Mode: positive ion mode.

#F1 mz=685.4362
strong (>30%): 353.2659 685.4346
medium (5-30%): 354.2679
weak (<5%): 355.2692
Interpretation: The ion is C42H63NaO4P+. This ion alone may not settle the call. Retention time: 9.9 min.

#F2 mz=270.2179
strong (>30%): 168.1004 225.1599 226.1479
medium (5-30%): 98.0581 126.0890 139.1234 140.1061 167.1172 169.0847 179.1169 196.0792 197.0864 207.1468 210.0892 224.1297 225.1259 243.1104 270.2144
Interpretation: The ion is C14H28N3O2+. This scan alone may not settle the call. Retention time: 10.8 min.

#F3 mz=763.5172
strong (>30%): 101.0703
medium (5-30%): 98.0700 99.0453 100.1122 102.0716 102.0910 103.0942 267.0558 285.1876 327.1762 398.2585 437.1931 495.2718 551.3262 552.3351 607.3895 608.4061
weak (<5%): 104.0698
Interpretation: By mass alone: 102.0910 C5H12NO+, 101.0703 C4H9N2O+, 100.1122 C6H14N+. Formula: undetermined. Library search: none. Retention time: 10.0 min.

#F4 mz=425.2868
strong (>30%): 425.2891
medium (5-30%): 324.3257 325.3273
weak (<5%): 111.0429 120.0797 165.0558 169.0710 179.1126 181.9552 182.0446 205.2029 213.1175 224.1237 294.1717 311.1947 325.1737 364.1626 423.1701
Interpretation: By mass alone: 120.0797 C8H10N+. Often a marker: 120.0797 (phenylalanine immonium); isomers are possible. Formula: undetermined. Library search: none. Retention time: 9.6 min.

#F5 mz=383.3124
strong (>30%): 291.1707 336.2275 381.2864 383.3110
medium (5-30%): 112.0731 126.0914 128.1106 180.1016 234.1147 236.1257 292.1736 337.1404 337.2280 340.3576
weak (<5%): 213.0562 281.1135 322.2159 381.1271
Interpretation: By mass alone: 126.0914 C7H12NO+. Formula: undetermined. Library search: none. Retention time: 10.6 min.

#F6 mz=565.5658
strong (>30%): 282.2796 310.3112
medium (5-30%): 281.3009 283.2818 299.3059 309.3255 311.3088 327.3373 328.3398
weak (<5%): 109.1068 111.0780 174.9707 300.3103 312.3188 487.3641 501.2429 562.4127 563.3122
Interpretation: The ion is C36H73N2O2+. This scan alone may not settle the call. Retention time: 9.4 min.

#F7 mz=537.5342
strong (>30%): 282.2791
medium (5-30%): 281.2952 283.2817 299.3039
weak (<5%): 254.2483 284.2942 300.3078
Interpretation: [M+H]+ of C34H68N2O2; a weak lead is N-[2-(hexadecanoylamino)ethyl]hexadecanamide, CCCCCCCCCCCCCCCC(=O)NCCNC(=O)CCCCCCCCCCCCCCC or something close to it. Class: Fatty Acyls. Retention time: 10.6 min.
Ranked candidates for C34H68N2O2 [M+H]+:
N-[2-(hexadecanoylamino)ethyl]hexadecanamide, CCCCCCCCCCCCCCCC(=O)NCCNC(=O)CCCCCCCCCCCCCCC 0.68
something else 0.32
Peaks:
299.3039 = C18H39N2O+
282.2791 = C18H36NO+

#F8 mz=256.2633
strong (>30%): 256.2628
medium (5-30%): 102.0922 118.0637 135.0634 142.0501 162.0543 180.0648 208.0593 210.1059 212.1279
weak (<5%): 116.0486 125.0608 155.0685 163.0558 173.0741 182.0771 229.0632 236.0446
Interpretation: Best ion formula, uncertain: C16H34NO+. This scan alone may not settle the call. Retention time: 10.1 min.

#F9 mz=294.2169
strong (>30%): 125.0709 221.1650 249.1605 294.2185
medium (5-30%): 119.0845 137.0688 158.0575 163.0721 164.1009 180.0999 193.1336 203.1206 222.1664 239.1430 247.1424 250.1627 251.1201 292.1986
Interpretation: By mass alone: 125.0709 C6H9N2O+, 119.0845 C9H11+. Formula: undetermined. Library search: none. Retention time: 10.8 min.

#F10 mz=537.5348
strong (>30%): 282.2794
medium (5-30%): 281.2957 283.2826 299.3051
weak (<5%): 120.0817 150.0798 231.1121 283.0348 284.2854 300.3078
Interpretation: Best ion formula, uncertain: C34H69N2O2+. This scan alone may not settle the call. Retention time: 10.4 min.

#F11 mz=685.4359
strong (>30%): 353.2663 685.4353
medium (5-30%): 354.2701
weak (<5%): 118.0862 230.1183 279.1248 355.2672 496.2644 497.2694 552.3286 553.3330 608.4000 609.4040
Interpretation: Best ion formula, uncertain: C42H63NaO4P+. This ion alone may not settle the call. Retention time: 9.9 min.

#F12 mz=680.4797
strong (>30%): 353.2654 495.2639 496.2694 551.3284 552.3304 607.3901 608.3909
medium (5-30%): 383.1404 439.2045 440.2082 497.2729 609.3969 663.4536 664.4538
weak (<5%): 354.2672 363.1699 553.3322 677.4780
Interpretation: Likely Tris(2,4-di-tert-butylphenyl)phosphate, CC(C)(C)c1ccc(OP(=O)(Oc2ccc(C(C)(C)C)cc2C(C)(C)C)Oc2ccc(C(C)(C)C)cc2C(C)(C)C)c(C(C)(C)C)c1 (C42H63O4P, [M+NH4]+). Retention time: 9.9 min.
Ranked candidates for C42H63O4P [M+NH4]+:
Tris(2,4-di-tert-butylphenyl)phosphate, CC(C)(C)c1ccc(OP(=O)(Oc2ccc(C(C)(C)C)cc2C(C)(C)C)Oc2ccc(C(C)(C)C)cc2C(C)(C)C)c(C(C)(C)C)c1 0.79
something else 0.21
Peaks:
663.4536 = C42H64O4P+ (NH3 lost)
607.3901 = C38H56O4P+ (C4H11N lost)
551.3284 = C34H48O4P+ (C8H19N lost)
495.2639 = C30H40O4P+ (C12H27N lost)
383.1404 = C22H24O4P+

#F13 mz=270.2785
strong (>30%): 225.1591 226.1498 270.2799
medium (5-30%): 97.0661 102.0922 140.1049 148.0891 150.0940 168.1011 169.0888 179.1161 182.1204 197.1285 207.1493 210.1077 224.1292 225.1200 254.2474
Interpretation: Formula: undetermined. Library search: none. Retention time: 10.3 min.

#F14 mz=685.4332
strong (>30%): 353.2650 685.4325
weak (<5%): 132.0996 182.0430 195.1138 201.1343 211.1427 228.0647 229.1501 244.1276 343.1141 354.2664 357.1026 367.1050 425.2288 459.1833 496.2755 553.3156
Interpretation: The ion is C42H63NaO4P+. This ion alone may not settle the call. Retention time: 9.9 min.

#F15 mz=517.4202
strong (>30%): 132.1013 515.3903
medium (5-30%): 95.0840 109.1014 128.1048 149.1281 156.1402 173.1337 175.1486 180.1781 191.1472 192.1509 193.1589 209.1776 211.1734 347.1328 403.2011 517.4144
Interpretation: By mass alone: 149.1281 C6H17N2O2+, 132.1013 C6H14NO2+, 109.1014 C8H13+. Formula: undetermined. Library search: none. Retention time: 10.3 min.

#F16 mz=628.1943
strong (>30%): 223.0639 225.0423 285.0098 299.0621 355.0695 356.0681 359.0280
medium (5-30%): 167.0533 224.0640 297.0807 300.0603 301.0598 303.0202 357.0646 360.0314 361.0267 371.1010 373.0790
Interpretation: Likely siloxane background ion. Retention time: 10.1 min.

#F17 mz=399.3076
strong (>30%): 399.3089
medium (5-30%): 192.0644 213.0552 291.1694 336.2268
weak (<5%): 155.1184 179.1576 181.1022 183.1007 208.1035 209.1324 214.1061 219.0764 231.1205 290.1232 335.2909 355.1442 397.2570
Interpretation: Neutral losses: CH2O2 + H2O to 335.2909. Formula: undetermined. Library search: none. Retention time: 9.6 min.

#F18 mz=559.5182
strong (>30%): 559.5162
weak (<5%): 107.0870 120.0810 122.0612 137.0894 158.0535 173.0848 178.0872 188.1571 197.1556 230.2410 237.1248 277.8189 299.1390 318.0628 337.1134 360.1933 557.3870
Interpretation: The ion is C34H68N2NaO2+. This ion alone may not settle the call. Retention time: 10.5 min.

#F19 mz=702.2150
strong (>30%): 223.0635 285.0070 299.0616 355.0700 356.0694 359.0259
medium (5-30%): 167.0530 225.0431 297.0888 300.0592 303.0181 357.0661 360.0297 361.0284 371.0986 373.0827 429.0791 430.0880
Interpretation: Likely siloxane background ion. Retention time: 10.6 min.

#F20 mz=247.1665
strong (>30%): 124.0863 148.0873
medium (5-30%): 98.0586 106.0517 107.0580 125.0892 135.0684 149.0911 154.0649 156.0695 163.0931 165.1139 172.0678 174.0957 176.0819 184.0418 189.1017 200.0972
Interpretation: The ion is C12H19N6+. This scan alone may not settle the call. Retention time: 9.9 min.

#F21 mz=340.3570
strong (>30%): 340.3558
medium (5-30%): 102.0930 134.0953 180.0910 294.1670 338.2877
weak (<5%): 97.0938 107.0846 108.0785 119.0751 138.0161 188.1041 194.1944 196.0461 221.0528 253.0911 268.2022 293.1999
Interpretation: By mass alone: 134.0953 C9H12N+, 107.0846 C8H11+. Formula: undetermined. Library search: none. Retention time: 10.5 min.

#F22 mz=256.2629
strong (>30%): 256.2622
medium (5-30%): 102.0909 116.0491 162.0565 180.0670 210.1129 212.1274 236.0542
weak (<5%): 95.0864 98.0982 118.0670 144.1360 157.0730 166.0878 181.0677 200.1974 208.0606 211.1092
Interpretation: Best ion formula, uncertain: C16H34NO+. This scan alone may not settle the call. Retention time: 10.1 min.

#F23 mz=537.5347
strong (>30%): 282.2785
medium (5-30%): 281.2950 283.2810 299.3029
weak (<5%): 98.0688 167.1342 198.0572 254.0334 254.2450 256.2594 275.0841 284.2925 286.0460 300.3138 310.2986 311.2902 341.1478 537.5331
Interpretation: [M+H]+ of C34H68N2O2; a weak lead is N-[2-(hexadecanoylamino)ethyl]hexadecanamide, CCCCCCCCCCCCCCCC(=O)NCCNC(=O)CCCCCCCCCCCCCCC or something close to it. Retention time: 10.4 min.
Ranked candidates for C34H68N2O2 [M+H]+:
N-[2-(hexadecanoylamino)ethyl]hexadecanamide, CCCCCCCCCCCCCCCC(=O)NCCNC(=O)CCCCCCCCCCCCCCC 0.68
something else 0.32
Peaks:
537.5331 = precursor
282.2785 = C18H36NO+
281.2950 = C18H37N2+

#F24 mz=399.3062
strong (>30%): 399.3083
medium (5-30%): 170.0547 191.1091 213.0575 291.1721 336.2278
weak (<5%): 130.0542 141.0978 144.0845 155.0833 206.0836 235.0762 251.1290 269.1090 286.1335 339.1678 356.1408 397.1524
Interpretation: Best ion formula, uncertain: C21H44NaO5+. This ion alone may not settle the call. Retention time: 9.5 min.

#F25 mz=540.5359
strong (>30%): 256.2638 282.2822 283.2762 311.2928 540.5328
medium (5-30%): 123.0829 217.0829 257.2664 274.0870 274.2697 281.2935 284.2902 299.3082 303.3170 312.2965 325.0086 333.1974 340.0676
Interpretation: Best ion formula, uncertain: C34H70NO3+. This scan alone may not settle the call. Retention time: 9.8 min.

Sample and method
Sample origin: Staphylococcus aureus
Mass spectrometer: maXis
Study design: Cutibacterium acnes and Staphylococcus aureus skin bacteria were grown alone and together in BHI medium under anaerobic conditions for several days. Culture supernatants were profiled by LC-MS/MS to find metabolites changed by coculture, alongside medium and analysis blanks.
Strain: JE2
Medium: BHI broth, anaerobic
Treatment: monoculture
Time: day 7
Extract: methanol-water (4:1)
Material: culture supernatant
Dataset: C.acnes and S.aureus BHI coculture
Keywords: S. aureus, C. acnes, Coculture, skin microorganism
